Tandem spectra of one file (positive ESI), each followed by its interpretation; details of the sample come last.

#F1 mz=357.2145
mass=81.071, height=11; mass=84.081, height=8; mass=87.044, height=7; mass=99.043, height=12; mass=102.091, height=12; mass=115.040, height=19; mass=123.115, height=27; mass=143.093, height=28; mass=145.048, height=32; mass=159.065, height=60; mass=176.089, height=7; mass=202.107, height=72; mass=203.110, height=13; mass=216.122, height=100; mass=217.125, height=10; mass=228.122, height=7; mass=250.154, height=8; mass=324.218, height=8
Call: Likely magnesium adduct ion: MgC17H34N2O2Cl+. (p = 0.51). It comes off at 4.0 min.

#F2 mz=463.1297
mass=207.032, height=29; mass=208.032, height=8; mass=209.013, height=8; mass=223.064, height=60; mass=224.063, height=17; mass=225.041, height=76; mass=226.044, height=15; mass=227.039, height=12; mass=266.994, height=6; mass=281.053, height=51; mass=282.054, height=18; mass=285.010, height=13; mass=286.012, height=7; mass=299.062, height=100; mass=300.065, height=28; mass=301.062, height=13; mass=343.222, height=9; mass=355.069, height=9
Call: Formula: undetermined. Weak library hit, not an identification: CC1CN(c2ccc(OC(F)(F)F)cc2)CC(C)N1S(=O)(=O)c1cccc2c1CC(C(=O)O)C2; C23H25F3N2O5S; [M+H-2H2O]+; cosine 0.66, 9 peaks. It comes off at 8.3 min.

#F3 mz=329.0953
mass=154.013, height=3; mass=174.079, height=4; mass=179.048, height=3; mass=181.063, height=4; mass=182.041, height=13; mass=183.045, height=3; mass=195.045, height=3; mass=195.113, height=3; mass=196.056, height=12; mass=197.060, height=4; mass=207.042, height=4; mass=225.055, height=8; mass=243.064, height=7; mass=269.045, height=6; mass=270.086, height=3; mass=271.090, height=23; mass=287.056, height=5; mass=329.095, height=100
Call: Ion C11H18N2NaO8+, likely [M+Na]+ of C11H18N2O8; structure open. It comes off at 0.3 min.

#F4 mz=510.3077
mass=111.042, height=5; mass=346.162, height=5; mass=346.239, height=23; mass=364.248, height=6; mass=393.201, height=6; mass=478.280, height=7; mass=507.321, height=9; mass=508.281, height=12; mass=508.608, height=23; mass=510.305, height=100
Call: Neutral losses: CH4O to 478.280, C6H10O4 to 364.248. Best ion formula, uncertain: C27H44NO8+. A better scan would help confirm this. It comes off at 4.6 min.

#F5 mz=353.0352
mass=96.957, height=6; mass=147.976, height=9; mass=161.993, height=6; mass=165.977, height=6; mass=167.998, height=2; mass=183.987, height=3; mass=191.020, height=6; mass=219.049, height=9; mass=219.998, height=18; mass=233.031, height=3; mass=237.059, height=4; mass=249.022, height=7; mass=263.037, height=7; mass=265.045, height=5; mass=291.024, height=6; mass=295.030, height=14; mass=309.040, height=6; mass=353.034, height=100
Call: Best ion formula, uncertain: C10H15KN2NaO8+. This ion alone may not settle the call. (p = 0.89). It comes off at 0.2 min.

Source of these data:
Sample origin: Homo sapiens
Acquired on: maXis
Preparation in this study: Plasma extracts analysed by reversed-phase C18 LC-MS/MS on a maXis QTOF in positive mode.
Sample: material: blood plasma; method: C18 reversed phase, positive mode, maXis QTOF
Dataset: ONR - Human-Plasma - QTOF
